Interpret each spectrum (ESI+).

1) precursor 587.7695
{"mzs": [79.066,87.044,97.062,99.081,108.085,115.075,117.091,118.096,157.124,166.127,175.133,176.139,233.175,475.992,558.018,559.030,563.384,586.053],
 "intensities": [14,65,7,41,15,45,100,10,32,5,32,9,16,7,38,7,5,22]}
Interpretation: Low-mass fragments fit 157.124 C9H17O2+, 87.044 C4H7O2+. No formula scored well. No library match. tR 10.5 min.

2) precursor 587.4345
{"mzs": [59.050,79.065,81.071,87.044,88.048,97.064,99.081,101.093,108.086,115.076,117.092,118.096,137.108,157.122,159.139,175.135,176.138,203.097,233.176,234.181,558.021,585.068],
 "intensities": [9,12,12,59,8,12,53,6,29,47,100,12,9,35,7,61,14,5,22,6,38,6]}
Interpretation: Low-mass fragments fit 87.044 C4H7O2+, 81.071 C6H9+, 59.050 C3H7O+. No formula scored well. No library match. tR 10.5 min.

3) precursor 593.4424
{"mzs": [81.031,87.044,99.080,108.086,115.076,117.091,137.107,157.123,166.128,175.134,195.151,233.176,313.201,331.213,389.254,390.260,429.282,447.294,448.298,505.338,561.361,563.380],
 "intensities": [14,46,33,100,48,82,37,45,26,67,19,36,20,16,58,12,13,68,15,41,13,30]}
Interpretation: Low-mass fragments fit 87.044 C4H7O2+. No formula scored well. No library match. tR 10.5 min.

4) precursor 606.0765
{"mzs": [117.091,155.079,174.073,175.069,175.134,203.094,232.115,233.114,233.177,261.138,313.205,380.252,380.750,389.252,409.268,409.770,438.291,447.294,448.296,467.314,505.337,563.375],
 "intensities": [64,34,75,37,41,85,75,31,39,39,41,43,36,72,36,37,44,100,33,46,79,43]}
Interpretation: No formula scored well. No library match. tR 10.6 min.

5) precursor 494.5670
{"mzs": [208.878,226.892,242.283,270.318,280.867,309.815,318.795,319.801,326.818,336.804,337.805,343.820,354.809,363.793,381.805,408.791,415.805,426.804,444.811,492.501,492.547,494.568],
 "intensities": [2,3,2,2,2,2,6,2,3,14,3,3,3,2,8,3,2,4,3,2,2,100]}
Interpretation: Reads as inorganic or metal-containing ion. tR 10.6 min.

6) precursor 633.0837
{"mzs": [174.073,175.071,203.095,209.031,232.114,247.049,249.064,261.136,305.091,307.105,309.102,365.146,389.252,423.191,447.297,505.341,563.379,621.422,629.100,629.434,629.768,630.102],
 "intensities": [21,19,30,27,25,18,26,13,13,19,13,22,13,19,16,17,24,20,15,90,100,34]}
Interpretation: No formula scored well. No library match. tR 10.7 min.

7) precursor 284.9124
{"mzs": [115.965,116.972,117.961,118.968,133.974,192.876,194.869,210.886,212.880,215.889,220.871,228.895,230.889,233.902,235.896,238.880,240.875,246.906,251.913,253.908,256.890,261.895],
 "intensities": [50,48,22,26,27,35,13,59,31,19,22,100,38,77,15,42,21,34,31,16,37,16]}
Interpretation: Reads as inorganic or metal-containing ion. tR 10.7 min.

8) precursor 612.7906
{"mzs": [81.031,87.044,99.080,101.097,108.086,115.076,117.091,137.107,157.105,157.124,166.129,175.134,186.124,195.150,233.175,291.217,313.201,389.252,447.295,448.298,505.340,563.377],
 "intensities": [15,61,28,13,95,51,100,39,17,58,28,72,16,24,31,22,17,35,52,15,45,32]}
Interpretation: Low-mass fragments fit 87.044 C4H7O2+. No formula scored well. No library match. tR 10.7 min.

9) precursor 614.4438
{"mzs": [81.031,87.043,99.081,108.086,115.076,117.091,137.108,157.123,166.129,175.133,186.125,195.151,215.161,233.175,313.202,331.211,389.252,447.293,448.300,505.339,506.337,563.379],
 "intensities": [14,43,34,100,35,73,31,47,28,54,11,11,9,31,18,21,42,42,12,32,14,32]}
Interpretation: Low-mass fragments fit 137.108 C8H13N2+, 87.043 C4H7O2+. No formula scored well. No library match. tR 10.7 min.

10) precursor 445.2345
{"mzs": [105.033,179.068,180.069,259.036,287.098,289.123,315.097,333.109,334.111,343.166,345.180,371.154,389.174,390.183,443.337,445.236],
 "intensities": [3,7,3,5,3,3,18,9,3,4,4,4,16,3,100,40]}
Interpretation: Ion formula probably C20H39NaO7P+. Much of the strong signal is not assigned to this ion. tR 10.9 min.

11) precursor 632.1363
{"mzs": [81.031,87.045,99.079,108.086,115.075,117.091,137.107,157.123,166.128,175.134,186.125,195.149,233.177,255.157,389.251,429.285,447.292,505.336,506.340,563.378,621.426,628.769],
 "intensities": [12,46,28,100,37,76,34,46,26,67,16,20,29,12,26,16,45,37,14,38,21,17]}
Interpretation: Low-mass fragments fit 87.045 C4H7O2+. No formula scored well. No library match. tR 11.0 min.

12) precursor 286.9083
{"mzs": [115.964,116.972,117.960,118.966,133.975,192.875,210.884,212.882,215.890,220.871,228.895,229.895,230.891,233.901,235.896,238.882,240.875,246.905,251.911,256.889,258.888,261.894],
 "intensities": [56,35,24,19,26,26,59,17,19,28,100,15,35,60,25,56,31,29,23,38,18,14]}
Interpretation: Reads as inorganic or metal-containing ion. tR 11.0 min.

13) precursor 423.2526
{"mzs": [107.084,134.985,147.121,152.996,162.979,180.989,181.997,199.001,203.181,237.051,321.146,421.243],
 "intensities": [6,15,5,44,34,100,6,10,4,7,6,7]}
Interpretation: [M+H]+ of C20H39O7P; best candidate, uncertain: dibutyl 2-dibutoxyphosphorylbutanedioate, CCCCOC(=O)CC(C(=O)OCCCC)P(=O)(OCCCC)OCCCC. A better scan would help confirm this. tR 11.1 min.
Chance of each structure for C20H39O7P [M+H]+: dibutyl 2-dibutoxyphosphorylbutanedioate, CCCCOC(=O)CC(C(=O)OCCCC)P(=O)(OCCCC)OCCCC: 0.57; other: 0.43
Peak formulas, by exact mass: 321.146 C14H26O6P+; 237.051 C8H14O6P+; 203.181 C15H23+; 180.989 C4H6O6P+; 162.979 C4H4O5P+; 152.996 C3H6O5P+; 134.985 C3H4O4P+; 107.084 C8H11+

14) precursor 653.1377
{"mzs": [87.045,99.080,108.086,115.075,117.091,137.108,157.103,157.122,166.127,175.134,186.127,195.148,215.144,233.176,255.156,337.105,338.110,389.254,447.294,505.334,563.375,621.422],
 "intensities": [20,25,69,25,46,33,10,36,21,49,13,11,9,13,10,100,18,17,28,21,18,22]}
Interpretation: Low-mass fragments fit 87.045 C4H7O2+. No formula scored well. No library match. tR 11.2 min.

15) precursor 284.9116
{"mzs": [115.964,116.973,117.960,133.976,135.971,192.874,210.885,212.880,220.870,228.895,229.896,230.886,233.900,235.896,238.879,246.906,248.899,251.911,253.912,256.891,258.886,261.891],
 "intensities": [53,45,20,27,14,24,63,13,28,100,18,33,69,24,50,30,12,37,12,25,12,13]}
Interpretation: Reads as inorganic or metal-containing ion. tR 11.3 min.

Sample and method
Species: Homo sapiens
MS platform: maXis
Preparation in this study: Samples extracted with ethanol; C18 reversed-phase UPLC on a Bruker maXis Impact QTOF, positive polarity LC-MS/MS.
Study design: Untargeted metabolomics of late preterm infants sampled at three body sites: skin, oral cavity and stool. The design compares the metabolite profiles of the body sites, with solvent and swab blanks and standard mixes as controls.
This injection: method: C18 RP-UPLC maXis Impact positive mode; material: oral cavity swab; clinical group: healthy late preterm infant
